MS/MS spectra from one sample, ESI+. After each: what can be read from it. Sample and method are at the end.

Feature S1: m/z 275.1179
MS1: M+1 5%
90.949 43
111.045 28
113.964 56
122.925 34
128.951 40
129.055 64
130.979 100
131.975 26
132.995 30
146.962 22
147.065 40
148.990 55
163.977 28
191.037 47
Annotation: Reads as iron adduct ion (FeC11H25NO3+). Estimated probability 0.91. RT 39.1 min. CE 30.

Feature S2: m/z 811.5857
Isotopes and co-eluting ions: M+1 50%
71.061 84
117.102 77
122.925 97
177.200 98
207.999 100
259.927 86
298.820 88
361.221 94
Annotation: Ion formula probably C48H84KO7+. Another ion of the same compound would help confirm this. Much of the strong signal is not assigned to this ion. RT 39.0 min. CE 30.

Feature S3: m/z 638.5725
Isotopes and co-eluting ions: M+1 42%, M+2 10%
67.055 18 C5H7+
69.071 36 C5H9+
81.071 31 C6H9+
83.086 29 C6H11+
95.086 28 C7H11+
97.102 22 C7H13+
109.101 23 C8H13+
121.102 22 C9H13+
135.117 18 C10H15+
339.290 67 C21H39O3+
340.292 100
341.296 42
604.535 46
605.540 32 C38H71NO4+•
Annotation: Composition C39H76NO5+; not identified further. Class: Glycerolipids. Estimated probability 0.98. RT 39.1 min. CE 30.

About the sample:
Source given for the study: Reticulitermes speratus
Mass spectrometer: Q Exactive
This injection: tissue: Worker midgut content; isolate: WMC_MT548; organism: Reticulitermes speratus
Repository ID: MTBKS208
